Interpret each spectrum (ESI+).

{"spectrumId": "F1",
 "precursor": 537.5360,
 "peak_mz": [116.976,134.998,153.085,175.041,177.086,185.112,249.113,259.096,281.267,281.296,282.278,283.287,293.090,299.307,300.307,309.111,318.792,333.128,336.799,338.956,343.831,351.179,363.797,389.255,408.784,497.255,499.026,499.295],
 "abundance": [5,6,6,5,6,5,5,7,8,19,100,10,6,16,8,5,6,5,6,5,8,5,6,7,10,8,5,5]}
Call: Tentative composition C34H69N2O2+. Eluted at 621 s.
Fragment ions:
- m/z 299.307 C18H39N2O+
- m/z 282.278 C18H36NO+
- m/z 281.296 C18H37N2+
Structure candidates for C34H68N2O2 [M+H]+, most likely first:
- N-[2-(hexadecanoylamino)ethyl]hexadecanamide, CCCCCCCCCCCCCCCC(=O)NCCNC(=O)CCCCCCCCCCCCCCC (31%)
- something else (69%)

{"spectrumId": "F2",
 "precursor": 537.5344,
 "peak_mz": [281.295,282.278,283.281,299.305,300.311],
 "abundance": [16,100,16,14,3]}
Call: Tentatively N-[2-(hexadecanoylamino)ethyl]hexadecanamide, CCCCCCCCCCCCCCCC(=O)NCCNC(=O)CCCCCCCCCCCCCCC or a related isomer (C34H68N2O2, [M+H]+). Class: Fatty Acyls. Eluted at 624 s.
Fragment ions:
- m/z 299.305 C18H39N2O+
- m/z 282.278 C18H36NO+
- m/z 281.295 C18H37N2+
Structure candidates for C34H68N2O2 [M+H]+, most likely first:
- N-[2-(hexadecanoylamino)ethyl]hexadecanamide, CCCCCCCCCCCCCCCC(=O)NCCNC(=O)CCCCCCCCCCCCCCC (68%)
- something else (32%)

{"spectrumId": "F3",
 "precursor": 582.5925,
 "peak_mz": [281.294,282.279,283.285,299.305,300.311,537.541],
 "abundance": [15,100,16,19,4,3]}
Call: Likely N-[2-(hexadecanoylamino)ethyl]octadecanamide, CCCCCCCCCCCCCCCCCC(=O)NCCNC(=O)CCCCCCCCCCCCCCC or a close isomer (C36H72N2O2, [M+NH4]+). Eluted at 627 s.
Fragment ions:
- m/z 299.305 C18H39N2O+
- m/z 282.279 C18H36NO+
- m/z 281.294 C18H37N2+
Structure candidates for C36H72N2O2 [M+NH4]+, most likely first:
- N-[2-(hexadecanoylamino)ethyl]octadecanamide, CCCCCCCCCCCCCCCCCC(=O)NCCNC(=O)CCCCCCCCCCCCCCC (71%)
- something else (29%)

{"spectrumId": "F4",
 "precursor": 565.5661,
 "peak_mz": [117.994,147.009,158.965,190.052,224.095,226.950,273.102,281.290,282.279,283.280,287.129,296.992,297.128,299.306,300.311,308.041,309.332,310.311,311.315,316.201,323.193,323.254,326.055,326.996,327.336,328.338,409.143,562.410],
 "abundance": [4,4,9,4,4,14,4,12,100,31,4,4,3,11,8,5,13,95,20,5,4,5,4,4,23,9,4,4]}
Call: Likely N-[2-(hexadecanoylamino)ethyl]octadecanamide, CCCCCCCCCCCCCCCCCC(=O)NCCNC(=O)CCCCCCCCCCCCCCC or a close isomer (C36H72N2O2, [M+H]+). Class: Fatty Acyls. This scan alone may not settle the call. Eluted at 688 s.
Fragment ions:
- m/z 327.336 C20H43N2O+
- m/z 310.311 C20H40NO+
- m/z 299.306 C18H39N2O+
- m/z 282.279 C18H36NO+
Structure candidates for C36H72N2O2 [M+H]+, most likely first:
- N-[2-(hexadecanoylamino)ethyl]octadecanamide, CCCCCCCCCCCCCCCCCC(=O)NCCNC(=O)CCCCCCCCCCCCCCC (74%)
- something else (26%)

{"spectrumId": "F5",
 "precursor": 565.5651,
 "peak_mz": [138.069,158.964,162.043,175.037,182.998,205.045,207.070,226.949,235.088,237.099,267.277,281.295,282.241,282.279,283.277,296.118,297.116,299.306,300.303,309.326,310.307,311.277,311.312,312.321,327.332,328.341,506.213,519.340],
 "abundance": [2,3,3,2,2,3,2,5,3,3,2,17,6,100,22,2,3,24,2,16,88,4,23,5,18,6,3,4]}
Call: Likely N-[2-(hexadecanoylamino)ethyl]octadecanamide, CCCCCCCCCCCCCCCCCC(=O)NCCNC(=O)CCCCCCCCCCCCCCC or a close isomer (C36H72N2O2, [M+H]+). Eluted at 689 s.
Fragment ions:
- m/z 309.326 C20H41N2+
- m/z 299.306 C18H39N2O+
- m/z 283.277 C17H35N2O+
- m/z 282.279 C18H36NO+
- m/z 282.241 C17H32NO2+
- m/z 281.295 C18H37N2+
Structure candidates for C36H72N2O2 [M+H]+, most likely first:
- N-[2-(hexadecanoylamino)ethyl]octadecanamide, CCCCCCCCCCCCCCCCCC(=O)NCCNC(=O)CCCCCCCCCCCCCCC (72%)
- something else (28%)

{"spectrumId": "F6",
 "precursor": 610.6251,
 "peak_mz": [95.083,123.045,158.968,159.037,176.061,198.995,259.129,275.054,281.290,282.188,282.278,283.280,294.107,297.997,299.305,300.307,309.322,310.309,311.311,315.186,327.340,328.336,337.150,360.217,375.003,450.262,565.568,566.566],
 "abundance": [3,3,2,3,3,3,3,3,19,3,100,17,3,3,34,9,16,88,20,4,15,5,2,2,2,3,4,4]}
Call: Formula candidates: C38H80N3O2+ (56% of fragment height). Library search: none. Eluted at 691 s.

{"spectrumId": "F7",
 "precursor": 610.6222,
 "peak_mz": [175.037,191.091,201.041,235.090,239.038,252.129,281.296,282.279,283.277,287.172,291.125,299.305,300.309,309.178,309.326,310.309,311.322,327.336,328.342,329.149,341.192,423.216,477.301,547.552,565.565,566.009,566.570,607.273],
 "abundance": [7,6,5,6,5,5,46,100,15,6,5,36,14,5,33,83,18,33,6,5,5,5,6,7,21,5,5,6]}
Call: Losses from the precursor: C2H7N to 565.565. Formula candidates: C38H80N3O2+ (67% of fragment height). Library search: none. Eluted at 693 s.

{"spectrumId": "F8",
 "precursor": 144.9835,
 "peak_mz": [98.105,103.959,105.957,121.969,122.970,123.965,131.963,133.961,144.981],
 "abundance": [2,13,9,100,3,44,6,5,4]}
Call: Likely inorganic or metal-containing ion. Eluted at 730 s.

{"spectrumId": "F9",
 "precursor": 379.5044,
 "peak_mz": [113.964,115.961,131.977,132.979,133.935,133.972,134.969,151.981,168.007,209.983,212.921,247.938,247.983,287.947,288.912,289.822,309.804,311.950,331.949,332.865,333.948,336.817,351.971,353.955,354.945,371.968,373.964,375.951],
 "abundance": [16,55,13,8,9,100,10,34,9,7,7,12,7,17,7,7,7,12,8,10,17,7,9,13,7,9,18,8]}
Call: Likely inorganic or metal-containing ion. This scan alone may not settle the call. Eluted at 762 s.

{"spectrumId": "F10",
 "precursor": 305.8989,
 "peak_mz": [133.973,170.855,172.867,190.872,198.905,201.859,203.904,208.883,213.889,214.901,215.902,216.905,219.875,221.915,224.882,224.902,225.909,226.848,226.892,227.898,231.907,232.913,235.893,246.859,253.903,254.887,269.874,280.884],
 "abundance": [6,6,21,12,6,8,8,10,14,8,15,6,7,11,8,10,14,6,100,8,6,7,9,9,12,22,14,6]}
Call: Likely inorganic or metal-containing ion. This scan alone may not settle the call. Eluted at 762 s.

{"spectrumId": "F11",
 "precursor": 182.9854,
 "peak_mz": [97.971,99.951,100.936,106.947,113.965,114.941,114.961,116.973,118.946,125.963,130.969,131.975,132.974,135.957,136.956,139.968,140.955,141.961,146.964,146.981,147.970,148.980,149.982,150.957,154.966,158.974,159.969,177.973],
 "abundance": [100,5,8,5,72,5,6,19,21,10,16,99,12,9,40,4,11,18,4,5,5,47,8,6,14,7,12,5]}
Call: Likely inorganic or metal-containing ion. Eluted at 763 s.

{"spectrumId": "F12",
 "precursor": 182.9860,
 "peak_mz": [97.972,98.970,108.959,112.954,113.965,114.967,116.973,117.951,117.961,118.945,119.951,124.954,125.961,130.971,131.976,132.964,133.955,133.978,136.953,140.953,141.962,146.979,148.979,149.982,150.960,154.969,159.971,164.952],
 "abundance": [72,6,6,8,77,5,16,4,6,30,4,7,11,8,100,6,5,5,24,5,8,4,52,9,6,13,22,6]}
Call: Likely inorganic or metal-containing ion. Eluted at 764 s.

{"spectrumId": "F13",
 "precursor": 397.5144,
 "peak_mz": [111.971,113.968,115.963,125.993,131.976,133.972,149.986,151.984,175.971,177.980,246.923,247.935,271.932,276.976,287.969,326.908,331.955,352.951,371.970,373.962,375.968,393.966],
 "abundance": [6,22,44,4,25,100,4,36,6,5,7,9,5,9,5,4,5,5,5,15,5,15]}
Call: Likely inorganic or metal-containing ion. Eluted at 775 s.

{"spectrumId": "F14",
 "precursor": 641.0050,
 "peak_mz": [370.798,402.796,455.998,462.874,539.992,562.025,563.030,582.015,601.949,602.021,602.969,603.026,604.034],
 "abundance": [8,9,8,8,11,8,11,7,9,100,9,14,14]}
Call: Formula candidates: C22H20NaO17P2+ (65% of fragment height). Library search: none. Eluted at 840 s.

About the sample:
Instrument: maXis
Run type: blank
Data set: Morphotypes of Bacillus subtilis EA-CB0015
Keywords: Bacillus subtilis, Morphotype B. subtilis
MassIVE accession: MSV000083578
